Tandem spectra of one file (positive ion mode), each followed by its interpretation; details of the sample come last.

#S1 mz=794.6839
Intense, >30%	264.2366,614.5861 [C41H76NO2+]
Moderate, 5-30%	616.6124,632.6002
Faint, <5%	368.3892,602.6104,669.6140
-> C48H92NO7+; most likely C48H93NO8 as [M+H-H2O]+. No structure assigned. Class: Sphingolipids. This scan alone may not settle the call. Estimated probability 0.92. Eluted at 1454 s.

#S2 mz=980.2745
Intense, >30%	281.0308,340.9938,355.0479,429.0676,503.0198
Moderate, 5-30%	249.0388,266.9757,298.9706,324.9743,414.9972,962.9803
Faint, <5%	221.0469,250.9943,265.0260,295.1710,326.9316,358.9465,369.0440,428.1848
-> Reads as siloxane background ion. This scan alone may not settle the call. Estimated probability 0.93. Eluted at 1463 s.

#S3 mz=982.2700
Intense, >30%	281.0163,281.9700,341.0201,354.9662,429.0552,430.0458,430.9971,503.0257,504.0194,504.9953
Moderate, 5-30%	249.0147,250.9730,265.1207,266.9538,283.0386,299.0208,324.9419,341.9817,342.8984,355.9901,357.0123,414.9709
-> Reads as siloxane background ion. This scan alone may not settle the call. Estimated probability 0.93. Eluted at 1472 s.

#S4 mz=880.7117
Intense, >30%	184.0020
Moderate, 5-30%	820.6611,821.6410 [C49H90O7P+ loss of C3H9N]
Faint, <5%	594.5340,597.5673,598.5403,862.7609
-> Lipid PC O-44:4 (C52H98NO7P, [M+H]+); chains and positions are not fixed. This scan alone may not settle the call. Estimated probability 0.91. Eluted at 1478 s.

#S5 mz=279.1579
Intense, >30%	149.0230 [C8H5O3+]
-> C16H23O4+; most likely C16H22O4 as [M+H]+. No structure assigned. Class: Benzene and substituted derivatives. Estimated probability 0.80. Eluted at 1485 s.
Structure candidates for C16H22O4 [M+H]+, most likely first: Dibutyl phthalate, CCCCOC(=O)c1ccccc1C(=O)OCCCC 0.27; Diisobutyl phthalate, CC(C)COC(=O)c1ccccc1C(=O)OCC(C)C 0.08; Octyl hydrogen phthalate, CCCCCCCCOC(=O)c1ccccc1C(=O)O 0.07; other 0.58

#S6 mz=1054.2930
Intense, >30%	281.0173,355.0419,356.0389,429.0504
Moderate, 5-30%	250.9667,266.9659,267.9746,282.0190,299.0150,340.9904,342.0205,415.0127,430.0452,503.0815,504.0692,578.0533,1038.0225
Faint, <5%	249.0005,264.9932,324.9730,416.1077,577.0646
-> Reads as siloxane background ion. This scan alone may not settle the call. Estimated probability 0.93. Eluted at 1489 s.

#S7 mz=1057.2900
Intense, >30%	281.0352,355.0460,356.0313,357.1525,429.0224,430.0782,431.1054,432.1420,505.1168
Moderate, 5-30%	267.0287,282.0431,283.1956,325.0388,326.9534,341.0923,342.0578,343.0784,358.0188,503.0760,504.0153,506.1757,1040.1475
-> Reads as siloxane background ion. This scan alone may not settle the call. Estimated probability 0.93. Eluted at 1498 s.

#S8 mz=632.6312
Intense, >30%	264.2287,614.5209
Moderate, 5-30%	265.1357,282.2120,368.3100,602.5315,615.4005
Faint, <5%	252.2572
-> Composition C42H82NO2+; not identified further. This scan alone may not settle the call. Much of the strong signal is not assigned to this ion. Eluted at 1502 s.

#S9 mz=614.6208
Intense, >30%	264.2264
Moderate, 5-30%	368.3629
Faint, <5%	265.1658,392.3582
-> Composition C42H80NO+; not identified further. This scan alone may not settle the call. Much of the strong signal is not assigned to this ion. Eluted at 1510 s.

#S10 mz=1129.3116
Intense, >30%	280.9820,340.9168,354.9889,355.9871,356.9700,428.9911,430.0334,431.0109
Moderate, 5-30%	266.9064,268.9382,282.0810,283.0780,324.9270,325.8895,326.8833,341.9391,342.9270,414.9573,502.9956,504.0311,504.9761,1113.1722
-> Reads as siloxane background ion. This scan alone may not settle the call. Estimated probability 0.93. Eluted at 1513 s.

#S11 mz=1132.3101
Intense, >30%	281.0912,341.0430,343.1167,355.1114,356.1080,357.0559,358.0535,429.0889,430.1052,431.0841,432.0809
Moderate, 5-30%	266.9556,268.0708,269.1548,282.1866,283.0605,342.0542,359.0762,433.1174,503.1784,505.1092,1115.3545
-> Reads as siloxane background ion. This scan alone may not settle the call. Estimated probability 0.93. Eluted at 1515 s.

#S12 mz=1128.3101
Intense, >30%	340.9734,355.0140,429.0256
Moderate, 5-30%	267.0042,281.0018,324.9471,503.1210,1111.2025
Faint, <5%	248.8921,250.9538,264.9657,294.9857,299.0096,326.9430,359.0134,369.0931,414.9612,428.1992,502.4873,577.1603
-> Reads as siloxane background ion. This scan alone may not settle the call. Estimated probability 0.93. Eluted at 1522 s.

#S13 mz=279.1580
Intense, >30%	149.0231 [C8H5O3+]
-> C16H23O4+; most likely C16H22O4 as [M+H]+. No structure assigned. Class: Benzene and substituted derivatives. Estimated probability 0.77. Eluted at 1527 s.
Structure candidates for C16H22O4 [M+H]+, most likely first: Dibutyl phthalate, CCCCOC(=O)c1ccccc1C(=O)OCCCC 0.27; Diisobutyl phthalate, CC(C)COC(=O)c1ccccc1C(=O)OCC(C)C 0.08; Octyl hydrogen phthalate, CCCCCCCCOC(=O)c1ccccc1C(=O)O 0.07; other 0.58

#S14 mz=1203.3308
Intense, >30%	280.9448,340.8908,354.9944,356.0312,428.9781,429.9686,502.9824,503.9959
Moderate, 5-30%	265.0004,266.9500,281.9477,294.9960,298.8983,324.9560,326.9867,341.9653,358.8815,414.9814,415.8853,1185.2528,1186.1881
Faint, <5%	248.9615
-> Reads as siloxane background ion. This scan alone may not settle the call. Estimated probability 0.93. Eluted at 1535 s.

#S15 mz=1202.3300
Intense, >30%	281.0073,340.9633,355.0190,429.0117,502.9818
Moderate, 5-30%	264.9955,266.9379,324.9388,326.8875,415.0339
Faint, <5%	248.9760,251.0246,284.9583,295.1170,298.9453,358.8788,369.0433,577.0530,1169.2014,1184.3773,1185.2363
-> Reads as siloxane background ion. This scan alone may not settle the call. Estimated probability 0.93. Eluted at 1536 s.

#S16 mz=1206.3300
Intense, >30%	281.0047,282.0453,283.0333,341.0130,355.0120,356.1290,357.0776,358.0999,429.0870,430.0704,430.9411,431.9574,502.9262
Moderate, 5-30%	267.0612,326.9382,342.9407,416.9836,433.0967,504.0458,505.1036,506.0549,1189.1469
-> Reads as siloxane background ion. This scan alone may not settle the call. Estimated probability 0.93. Eluted at 1545 s.

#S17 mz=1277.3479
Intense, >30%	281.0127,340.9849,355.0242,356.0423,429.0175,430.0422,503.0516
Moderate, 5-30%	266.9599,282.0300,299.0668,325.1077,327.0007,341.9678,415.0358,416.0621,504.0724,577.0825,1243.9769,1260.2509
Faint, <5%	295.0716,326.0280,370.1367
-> Reads as siloxane background ion. This scan alone may not settle the call. Estimated probability 0.93. Eluted at 1553 s.

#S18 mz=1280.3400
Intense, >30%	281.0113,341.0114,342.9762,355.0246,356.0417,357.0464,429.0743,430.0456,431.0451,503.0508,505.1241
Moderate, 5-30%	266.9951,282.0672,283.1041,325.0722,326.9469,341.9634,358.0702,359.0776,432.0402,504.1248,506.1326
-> Reads as siloxane background ion. This scan alone may not settle the call. Estimated probability 0.93. Eluted at 1554 s.

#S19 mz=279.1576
Intense, >30%	149.0230 [C8H5O3+]
-> C16H23O4+; most likely C16H22O4 as [M+H]+. No structure assigned. Class: Benzene and substituted derivatives. Estimated probability 0.77. Eluted at 1559 s.
Structure candidates for C16H22O4 [M+H]+, most likely first: Dibutyl phthalate, CCCCOC(=O)c1ccccc1C(=O)OCCCC 0.27; Octyl hydrogen phthalate, CCCCCCCCOC(=O)c1ccccc1C(=O)O 0.07; Diisobutyl phthalate, CC(C)COC(=O)c1ccccc1C(=O)OCC(C)C 0.07; other 0.59

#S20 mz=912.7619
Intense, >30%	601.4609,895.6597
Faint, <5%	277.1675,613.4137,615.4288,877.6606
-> Ion formula probably C57H102NO7+. This scan alone may not settle the call. Much of the strong signal is not assigned to this ion. Eluted at 1567 s.

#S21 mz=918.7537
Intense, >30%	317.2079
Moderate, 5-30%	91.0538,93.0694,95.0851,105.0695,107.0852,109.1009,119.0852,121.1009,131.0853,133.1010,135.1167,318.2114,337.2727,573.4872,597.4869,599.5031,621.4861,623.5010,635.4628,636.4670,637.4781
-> Composition C59H100NO6+; not identified further. Eluted at 1568 s.

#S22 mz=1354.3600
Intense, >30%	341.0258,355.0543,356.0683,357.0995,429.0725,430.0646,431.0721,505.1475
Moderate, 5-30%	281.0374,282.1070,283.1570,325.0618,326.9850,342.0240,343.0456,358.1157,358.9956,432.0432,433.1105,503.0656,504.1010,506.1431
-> Reads as siloxane background ion. This scan alone may not settle the call. Estimated probability 0.93. Eluted at 1572 s.

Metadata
Sample origin: Homo sapiens
Acquired on: LTQ Velos ETD
Material: blood plasma
Clinical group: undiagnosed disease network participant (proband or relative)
Method: LC-MS/MS lipidomics, positive mode
Study: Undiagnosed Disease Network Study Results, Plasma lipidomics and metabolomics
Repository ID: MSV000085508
